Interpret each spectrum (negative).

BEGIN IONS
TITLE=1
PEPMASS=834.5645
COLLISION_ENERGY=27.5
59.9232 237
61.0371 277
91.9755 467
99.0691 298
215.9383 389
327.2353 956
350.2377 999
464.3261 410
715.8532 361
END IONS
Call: A weak lead: PC O-38:7, C46H80NO7P, [M+HCOO]-. Retention time: 9.3 min.

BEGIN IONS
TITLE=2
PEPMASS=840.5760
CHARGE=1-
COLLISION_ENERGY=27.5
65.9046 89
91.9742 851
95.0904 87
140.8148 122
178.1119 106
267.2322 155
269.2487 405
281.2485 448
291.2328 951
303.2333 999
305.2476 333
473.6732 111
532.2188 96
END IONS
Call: Tentative composition C46H83NO10P-. Retention time: 9.4 min.

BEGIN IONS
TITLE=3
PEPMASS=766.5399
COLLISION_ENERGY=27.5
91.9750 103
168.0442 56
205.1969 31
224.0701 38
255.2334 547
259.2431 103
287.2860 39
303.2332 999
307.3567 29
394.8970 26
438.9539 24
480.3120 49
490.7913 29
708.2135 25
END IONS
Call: [M-H]- of C43H78NO8P; a weak lead is CCC=CCC=CCC=CCC=CCCCCCCC(=O)OCC(COP(=O)(O)OCCN(C)C)OC(=O)CCCCCCCCCCCCCCC or something close to it. Class: Glycerophospholipids. Retention time: 9.1 min.
Possible structures for C43H78NO8P [M-H]- (probability): CCCCCC=CCC=CCC=CCC=CCCCC(=O)OC(COC(=O)CCCCCCCCCCCCCCC)COP(=O)(O)OCCN(C)C, p=0.17; CCC=CCC=CCC=CCC=CCCCCCCC(=O)OCC(COP(=O)(O)OCCN(C)C)OC(=O)CCCCCCCCCCCCCCC, p=0.06; other, p=0.77

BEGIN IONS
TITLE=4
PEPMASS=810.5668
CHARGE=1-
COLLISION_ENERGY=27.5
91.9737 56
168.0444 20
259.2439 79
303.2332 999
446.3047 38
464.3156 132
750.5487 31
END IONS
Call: A weak lead: PC O-36:5, C44H80NO7P, [M+HCOO]-. Retention time: 9.7 min.

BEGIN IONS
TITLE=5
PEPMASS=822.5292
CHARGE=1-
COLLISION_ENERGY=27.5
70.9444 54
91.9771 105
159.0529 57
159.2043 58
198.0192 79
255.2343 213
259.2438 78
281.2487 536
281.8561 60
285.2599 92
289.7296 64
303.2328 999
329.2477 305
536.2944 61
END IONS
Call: Likely the lipid PS 39:5 (C45H78NO10P, [M-H]-). Retention time: 9.1 min.

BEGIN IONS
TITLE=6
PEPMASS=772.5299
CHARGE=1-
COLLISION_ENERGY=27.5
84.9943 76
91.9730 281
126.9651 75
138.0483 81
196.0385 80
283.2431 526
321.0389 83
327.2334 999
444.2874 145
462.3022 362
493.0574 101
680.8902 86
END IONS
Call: A weak lead: PE O-40:8, C45H76NO7P, [M-H]-. Retention time: 9.9 min.

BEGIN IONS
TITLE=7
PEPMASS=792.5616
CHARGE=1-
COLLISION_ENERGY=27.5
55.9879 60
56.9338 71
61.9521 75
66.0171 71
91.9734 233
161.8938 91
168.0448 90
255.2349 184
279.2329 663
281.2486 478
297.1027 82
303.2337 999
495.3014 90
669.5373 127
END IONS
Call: [M-H]- of C45H80NO8P; a weak lead is PE-NMe2(20:4(8Z,11Z,14Z,17Z)/18:1(11Z)), CCC=CCC=CCC=CCC=CCCCCCCC(=O)OCC(COP(=O)(O)OCCN(C)C)OC(=O)CCCCCCCCCC=CCCCCCC or something close to it. Class: Glycerophospholipids. Retention time: 9.4 min.
Possible structures for C45H80NO8P [M-H]- (probability): PE-NMe2(20:4(8Z,11Z,14Z,17Z)/18:1(11Z)), CCC=CCC=CCC=CCC=CCCCCCCC(=O)OCC(COP(=O)(O)OCCN(C)C)OC(=O)CCCCCCCCCC=CCCCCCC, p=0.10; PE-NMe2(18:1(11Z)/20:4(8Z,11Z,14Z,17Z)), CCC=CCC=CCC=CCC=CCCCCCCC(=O)OC(COC(=O)CCCCCCCCCC=CCCCCCC)COP(=O)(O)OCCN(C)C, p=0.08; other, p=0.82

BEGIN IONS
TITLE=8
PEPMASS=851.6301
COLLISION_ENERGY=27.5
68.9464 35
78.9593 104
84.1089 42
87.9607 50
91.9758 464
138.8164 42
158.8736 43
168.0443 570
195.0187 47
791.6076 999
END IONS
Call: Losses from the precursor: C2H4O2 to 791.6076. A weak lead: SM 42:5;O2, C47H87N2O6P, [M+HCOO]-. Retention time: 9.7 min.

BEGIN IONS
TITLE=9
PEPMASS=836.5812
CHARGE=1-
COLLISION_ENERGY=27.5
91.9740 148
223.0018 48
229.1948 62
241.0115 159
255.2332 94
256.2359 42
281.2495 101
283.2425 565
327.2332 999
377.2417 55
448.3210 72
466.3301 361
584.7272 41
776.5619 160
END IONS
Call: Losses from the precursor: C2H4O2 to 776.5619. Likely the lipid PC O-38:6 (C46H82NO7P, [M+HCOO]-). Retention time: 9.5 min.

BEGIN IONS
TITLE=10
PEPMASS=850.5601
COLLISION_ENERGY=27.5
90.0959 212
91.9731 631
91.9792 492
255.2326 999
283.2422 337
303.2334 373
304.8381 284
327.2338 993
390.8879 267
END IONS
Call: Likely formula C46H80NO8P ([M+HCOO]-, ion C47H81NO10P-). Retention time: 9.4 min.

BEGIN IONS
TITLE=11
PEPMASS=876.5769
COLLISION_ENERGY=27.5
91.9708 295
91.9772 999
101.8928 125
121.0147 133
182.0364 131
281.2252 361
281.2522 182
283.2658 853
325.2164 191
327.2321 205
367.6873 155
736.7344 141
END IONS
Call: Tentative composition C49H83NO10P-. The call may need more than this one scan. Some main peaks are unassigned, so the spectrum may be mixed. Retention time: 9.3 min.

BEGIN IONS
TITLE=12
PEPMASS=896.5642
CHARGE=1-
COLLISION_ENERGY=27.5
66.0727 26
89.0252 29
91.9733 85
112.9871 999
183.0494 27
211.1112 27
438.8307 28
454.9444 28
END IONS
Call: Tentative composition C48H83NO12P-. This ion alone may not settle the call. Retention time: 9.8 min.

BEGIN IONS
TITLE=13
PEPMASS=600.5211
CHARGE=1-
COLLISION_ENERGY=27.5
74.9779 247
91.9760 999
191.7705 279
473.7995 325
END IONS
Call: Tentative composition C35H70NO6-. This scan alone may not settle the call. Retention time: 9.4 min.

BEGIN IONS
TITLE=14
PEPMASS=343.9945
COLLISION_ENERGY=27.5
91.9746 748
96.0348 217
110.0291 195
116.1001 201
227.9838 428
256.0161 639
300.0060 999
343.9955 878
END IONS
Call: Likely inorganic or metal-containing ion. This scan alone may not settle the call. Retention time: 9.1 min.

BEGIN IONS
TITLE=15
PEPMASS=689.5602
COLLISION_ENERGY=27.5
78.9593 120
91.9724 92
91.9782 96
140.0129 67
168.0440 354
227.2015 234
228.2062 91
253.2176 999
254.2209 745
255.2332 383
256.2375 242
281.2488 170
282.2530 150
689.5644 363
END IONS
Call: Tentative composition C38H78N2O6P-. This ion alone may not settle the call. The spectrum may be mixed. Retention time: 9.1 min.

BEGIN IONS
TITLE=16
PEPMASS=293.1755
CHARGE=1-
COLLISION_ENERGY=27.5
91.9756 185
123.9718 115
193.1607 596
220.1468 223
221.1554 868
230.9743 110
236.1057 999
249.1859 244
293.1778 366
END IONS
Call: Losses from the precursor: CO2 to 249.1859. [M-H]- of C17H26O4; probably CC(C)(C)C1=CC(O)(CCC(=O)O)C=C(C(C)(C)C)C1=O or a near isomer. Class: Prenol lipids. Retention time: 9.3 min.
Possible structures for C17H26O4 [M-H]- (probability): CC(C)(C)C1=CC(O)(CCC(=O)O)C=C(C(C)(C)C)C1=O, p=0.43; other, p=0.57

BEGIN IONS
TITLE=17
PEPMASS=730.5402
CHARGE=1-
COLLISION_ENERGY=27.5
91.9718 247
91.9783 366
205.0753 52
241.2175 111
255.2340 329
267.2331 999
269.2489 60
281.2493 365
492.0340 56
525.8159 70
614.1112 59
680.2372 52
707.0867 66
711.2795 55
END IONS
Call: Likely formula C40H78NO8P ([M-H]-, ion C40H77NO8P-). Class: Glycerophospholipids. Retention time: 9.7 min.

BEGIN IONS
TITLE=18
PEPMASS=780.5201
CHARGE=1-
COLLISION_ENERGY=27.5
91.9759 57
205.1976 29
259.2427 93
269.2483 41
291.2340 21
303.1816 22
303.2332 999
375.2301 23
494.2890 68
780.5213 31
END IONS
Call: Tentative composition C43H75NO9P-. Retention time: 9.4 min.
Possible structures for C43H76NO9P [M-H]- (probability): CCCCCC=CCC=CCC=CCC=CCCCC(=O)OC(COC(C)=O)COP(=O)(O)OCCNC(=O)CCCCCCCCCCCCCCC, p=0.21; CCCCCC=CCC=CCC=CCC=CCCCC(=O)OCC(COP(=O)(O)OCCNC(=O)CCCCCCCCCCCCCCC)OC(C)=O, p=0.08; other, p=0.71

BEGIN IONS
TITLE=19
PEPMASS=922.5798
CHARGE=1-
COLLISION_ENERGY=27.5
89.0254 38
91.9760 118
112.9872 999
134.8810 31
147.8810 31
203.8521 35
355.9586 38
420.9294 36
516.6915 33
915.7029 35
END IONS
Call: Tentative composition C50H85NO12P-. This scan alone may not settle the call. Retention time: 9.9 min.

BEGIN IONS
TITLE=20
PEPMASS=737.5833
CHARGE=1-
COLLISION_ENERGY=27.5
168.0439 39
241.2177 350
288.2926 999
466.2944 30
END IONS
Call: Formula candidates: C39H82N2O8P- (100% of fragment height). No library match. Retention time: 9.5 min.

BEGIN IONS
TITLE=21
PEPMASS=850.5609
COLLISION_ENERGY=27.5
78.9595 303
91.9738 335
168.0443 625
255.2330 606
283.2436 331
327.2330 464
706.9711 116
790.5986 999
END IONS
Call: Tentative composition C47H81NO10P-. Retention time: 9.0 min.

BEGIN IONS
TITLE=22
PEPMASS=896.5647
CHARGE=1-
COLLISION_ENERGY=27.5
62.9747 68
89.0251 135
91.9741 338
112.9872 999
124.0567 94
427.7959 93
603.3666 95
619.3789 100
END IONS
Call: Tentative composition C48H83NO12P-. This ion alone may not settle the call. Retention time: 9.1 min.

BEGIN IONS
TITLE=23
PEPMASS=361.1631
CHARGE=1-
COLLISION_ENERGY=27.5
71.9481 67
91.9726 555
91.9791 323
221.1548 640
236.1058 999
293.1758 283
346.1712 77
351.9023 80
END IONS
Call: Tentative composition C18H26NaO6-. This ion alone may not settle the call. Retention time: 9.3 min.

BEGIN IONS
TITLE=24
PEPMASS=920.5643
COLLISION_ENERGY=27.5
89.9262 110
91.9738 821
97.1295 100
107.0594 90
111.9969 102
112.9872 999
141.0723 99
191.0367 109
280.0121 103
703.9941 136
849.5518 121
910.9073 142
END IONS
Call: Tentative composition C48H84NNaO12P-. This ion alone may not settle the call. Retention time: 9.8 min.

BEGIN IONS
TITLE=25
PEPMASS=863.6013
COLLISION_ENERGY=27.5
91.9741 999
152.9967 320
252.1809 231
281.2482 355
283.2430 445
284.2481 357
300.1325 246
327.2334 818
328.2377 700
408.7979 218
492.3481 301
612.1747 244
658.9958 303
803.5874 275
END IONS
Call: Losses from the precursor: C2H4O2 to 803.5874. Likely the lipid PC O-40:7 (C48H84NO7P, [M+HCOO]-). What was isolated is the M+1 isotope of that ion. Retention time: 9.6 min.

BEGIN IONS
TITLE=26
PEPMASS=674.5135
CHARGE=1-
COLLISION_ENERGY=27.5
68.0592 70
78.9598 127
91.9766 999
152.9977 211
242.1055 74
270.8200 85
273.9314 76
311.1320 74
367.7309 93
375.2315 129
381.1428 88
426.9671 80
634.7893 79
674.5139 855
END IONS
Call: Tentative composition C37H73NO7P-. The call may need more than this one scan. Retention time: 9.3 min.

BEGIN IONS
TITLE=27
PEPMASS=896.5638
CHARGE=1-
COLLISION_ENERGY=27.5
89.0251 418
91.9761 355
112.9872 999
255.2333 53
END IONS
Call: Tentative composition C48H83NO12P-. This ion alone may not settle the call. Retention time: 9.5 min.

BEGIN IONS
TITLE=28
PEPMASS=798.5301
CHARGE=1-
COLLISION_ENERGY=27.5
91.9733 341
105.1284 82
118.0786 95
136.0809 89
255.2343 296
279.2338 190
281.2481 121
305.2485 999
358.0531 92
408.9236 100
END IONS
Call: A weak lead: PC 34:4, C42H76NO8P, [M+HCOO]-. Retention time: 9.3 min.

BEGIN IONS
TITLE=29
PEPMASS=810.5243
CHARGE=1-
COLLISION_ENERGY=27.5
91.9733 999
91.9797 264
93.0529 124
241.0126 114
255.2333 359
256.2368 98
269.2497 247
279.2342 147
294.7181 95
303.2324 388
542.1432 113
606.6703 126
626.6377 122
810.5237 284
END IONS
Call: Tentative composition C44H77NO10P-. This ion alone may not settle the call. Some main peaks are unassigned, so the spectrum may be mixed. Retention time: 9.2 min.

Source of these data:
Source: Mus musculus
Instrument: Thermo Q Exactive Orbitrap
Study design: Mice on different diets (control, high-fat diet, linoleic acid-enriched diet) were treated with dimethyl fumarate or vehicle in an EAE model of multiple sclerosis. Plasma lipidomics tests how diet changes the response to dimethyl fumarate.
Treatment: dimethyl fumarate
Medium: linoleic acid-enriched diet
Material: blood plasma
This injection: sample source: Plasma; chromatography: Reversed phase; Thermo Acclaim C30 (150 x 2.1mm,3um)
Data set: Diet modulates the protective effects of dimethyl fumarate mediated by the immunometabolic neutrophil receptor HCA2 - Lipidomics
